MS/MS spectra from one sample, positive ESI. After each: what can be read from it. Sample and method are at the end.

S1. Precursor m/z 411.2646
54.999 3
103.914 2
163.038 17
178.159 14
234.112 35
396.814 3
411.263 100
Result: Candidate ion formulas, none certain: C25H35N2O3+ (score 0.19, explains 73%). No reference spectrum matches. It comes off at 5.3 min.

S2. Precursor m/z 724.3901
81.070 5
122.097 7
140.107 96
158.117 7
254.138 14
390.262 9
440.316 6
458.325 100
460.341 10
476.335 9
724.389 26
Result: Candidate ion formulas, none certain: C37H58NO13+ (score 0.51, explains 89%). Assuming C37H58NO13+: peaks explained: 476.335 C28H46NO5+, 460.341 C28H46NO4+, 458.325 C28H44NO4+, 440.316 C28H42NO3+, 254.138 C13H20NO4+, 158.117 C8H16NO2+, 81.070 C6H9+. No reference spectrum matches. It comes off at 5.3 min.

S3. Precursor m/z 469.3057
72.081 4 C4H10N+
163.039 25 C9H7O3+
234.112 53 C13H16NO3+
236.200 18 C15H26NO+
469.305 100 precursor
Result: Ion formula probably C28H41N2O4+. Estimated probability 0.73. It comes off at 5.6 min.

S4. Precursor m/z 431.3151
85.065 9 C5H9O+
108.084 6
226.894 5
253.195 17 C19H25+
271.205 58 C19H27O+
289.216 100 C19H29O2+
337.083 11
337.122 15
372.361 6
431.315 11 precursor
Result: Likely formula C27H42O4 ([M+H]+, ion C27H43O4+). Estimated probability 0.87. It comes off at 5.8 min.
Chance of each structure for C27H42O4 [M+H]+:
  1beta-Hydroxycrabbogenin, C=C1CCC2(OC1)OC1CC3C4CCC5CC(O)CC(O)C5(C)C4CCC3(C)C1C2C 10%
  CC1C2C(CC3C4CCC5CC(O)CCC5(C)C4C=CC32C)OC12CCC(C)(O)CO2 3%
  other 87%

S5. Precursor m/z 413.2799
70.066 1 C4H8N+
72.081 2 C4H10N+
90.894 1
132.835 1
163.039 12 C9H7O3+
163.147 1 C12H19+
178.159 2 C12H20N+
180.174 8 C12H22N+
234.112 17 C13H16NO3+
245.826 1
251.248 1 C16H31N2+
337.031 2
337.067 2
337.123 2
351.671 1
413.279 100 precursor
Result: Ion formula probably C25H37N2O3+. Estimated probability 0.61. It comes off at 5.2 min.

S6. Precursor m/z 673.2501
236.054 5 C11H10NO5+
285.124 9 C16H17N2O3+
301.116 4
303.132 7
311.101 7 C17H15N2O4+
337.081 16 C18H13N2O5+
339.097 24 C18H15N2O5+
355.091 35 C18H15N2O6+
355.131 5
357.107 16 C18H17N2O6+
365.077 12 C19H13N2O6+
383.086 100 C19H15N2O7+
401.097 61 C19H17N2O8+
420.193 4
438.200 5
586.354 4
623.218 4
641.223 27 C34H33N4O9+ (CH4O lost)
Result: Likely formula C35H36N4O10 ([M+H]+, ion C35H37N4O10+). Class: Tetrapyrroles and derivatives. Estimated probability 0.87. It comes off at 5.7 min.

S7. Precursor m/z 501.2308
108.012 3
245.847 5
337.031 8
337.071 9
361.150 4
363.089 36 C12H20NaO11+
365.106 20 C12H22NaO11+
497.953 4
501.230 100 precursor
Result: Ion formula probably C22H38NaO11+. This scan alone may not settle the call. Estimated probability 0.87. It comes off at 5.5 min.

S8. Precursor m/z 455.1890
77.004 2
82.866 3
97.107 2
116.027 2
171.179 3
176.966 2 C4HO8+
207.136 3 C11H20NaO2+
245.063 5 C8H14NaO7+
289.053 12 C9H14NaO9+
337.067 6
337.104 4
369.186 5
390.038 2
411.198 47 C19H32NaO8+ (CO2 lost)
455.188 100 precursor
Result: Likely formula C20H32O10 ([M+Na]+, ion C20H32NaO10+). This scan alone may not settle the call. Estimated probability 0.89. It comes off at 5.6 min.

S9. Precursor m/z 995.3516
97.988 2
124.074 3
159.030 3
175.037 12 C8H8NaO3+
203.052 5 C6H12NaO6+
276.869 3
322.021 3
345.364 3
505.699 3
637.223 8 C32H38NaO12+
735.550 3
785.277 13 C41H46NaO14+
995.350 100 precursor
Result: Likely formula C48H60O21 ([M+Na]+, ion C48H60NaO21+). This scan alone may not settle the call. Estimated probability 0.88. It comes off at 5.2 min.
Chance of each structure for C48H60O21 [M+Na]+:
  COc1cc(C(O)C(CO)Oc2c(OC)cc(C3OCC4C(c5cc(OC)c(OC(CO)C(O)c6ccc(OC7OC(CO)C(O)C(O)C7O)c(OC)c6)c(OC)c5)OCC34)cc2OC)ccc1O (in silico) 6%
  COc1cc(C(O)C(CO)Oc2c(OC)cc(C3CC4OC(c5cc(OC)c(OC(CO)C(O)c6ccc(OC7OC(CO)C(O)C(O)C7O)c(OC)c6)c(OC)c5)CC4O3)cc2OC)ccc1O (in silico) 5%
  other 89%

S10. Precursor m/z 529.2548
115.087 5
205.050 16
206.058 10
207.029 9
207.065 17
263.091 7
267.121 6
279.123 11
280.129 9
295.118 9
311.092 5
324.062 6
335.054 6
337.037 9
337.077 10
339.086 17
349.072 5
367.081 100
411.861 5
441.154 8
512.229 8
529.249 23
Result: Candidate ion formulas, none certain: C28H37N2O8+ (score 0.31, explains 61%). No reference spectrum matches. It comes off at 5.5 min.

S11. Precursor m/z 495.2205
100.909 4
181.872 4
201.037 54 C6H10NaO6+
203.052 13 C6H12NaO6+
325.093 5 C15H17O8+
337.079 17
341.084 100 C13H18NaO9+
343.099 42 C13H20NaO9+
355.173 14 C16H28NaO7+
359.910 5
495.219 59 precursor
Result: Ion formula probably C23H36NaO10+. Estimated probability 0.52. It comes off at 5.6 min.

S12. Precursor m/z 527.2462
243.048 9 C8H12NaO7+
245.063 6 C8H14NaO7+
261.182 5 C15H26NaO2+
263.197 6 C15H28NaO2+
279.193 15 C15H28NaO3+
287.037 50 C9H12NaO9+
289.053 76 C9H14NaO9+
483.257 18 C23H40NaO9+ (CO2 lost)
527.245 100 precursor
Result: Likely formula C24H40O11 ([M+Na]+, ion C24H40NaO11+). Estimated probability 0.89. It comes off at 5.1 min.

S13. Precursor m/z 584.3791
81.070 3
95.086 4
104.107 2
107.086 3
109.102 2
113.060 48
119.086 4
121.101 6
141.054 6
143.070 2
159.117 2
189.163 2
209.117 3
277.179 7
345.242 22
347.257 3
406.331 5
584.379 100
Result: Candidate ion formulas, none certain: C31H54NO9+ (score 0.75, explains 97%). Assuming C31H54NO9+: main product ions: 406.331 C25H44NO3+, 347.257 C22H35O3+, 345.242 C22H33O3+, 277.179 C17H25O3+, 209.117 C12H17O3+, 189.163 C14H21+, 159.117 C12H15+, 143.070 C7H11O3+, 141.054 C7H9O3+, 121.101 C9H13+, 119.086 C9H11+, 113.060 C6H9O2+, 109.102 C8H13+, 107.086 C8H11+, 95.086 C7H11+, 81.070 C6H9+. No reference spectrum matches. It comes off at 5.1 min.

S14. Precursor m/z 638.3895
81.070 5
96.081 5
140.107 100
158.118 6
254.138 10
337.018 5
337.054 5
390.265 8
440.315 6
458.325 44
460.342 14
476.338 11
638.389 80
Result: Precursor loses C6H10O5 to 476.338, C6H12O6 to 458.325. Candidate ion formulas, none certain: C34H56NO10+ (score 0.71, explains 86%). Assuming C34H56NO10+: fragments: 476.338 C28H46NO5+, 460.342 C28H46NO4+, 458.325 C28H44NO4+, 440.315 C28H42NO3+, 390.265 C23H36NO4+, 337.054 C15H13O9+, 254.138 C13H20NO4+, 158.118 C8H16NO2+, 81.070 C6H9+. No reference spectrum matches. It comes off at 5.2 min.

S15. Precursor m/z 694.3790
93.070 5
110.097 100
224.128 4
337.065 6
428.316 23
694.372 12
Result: Candidate ion formulas, none certain: C36H56NO12+ (score 0.69, explains 81%). Assuming C36H56NO12+: assigned ions: 428.316 C27H42NO3+, 224.128 C12H18NO3+, 93.070 C7H9+. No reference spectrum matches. It comes off at 5.5 min.

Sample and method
Source: Capsicum annuum
Acquired on: Orbitrap Fusion
Setting: botanical garden, adult live plants
Material: stem
Project: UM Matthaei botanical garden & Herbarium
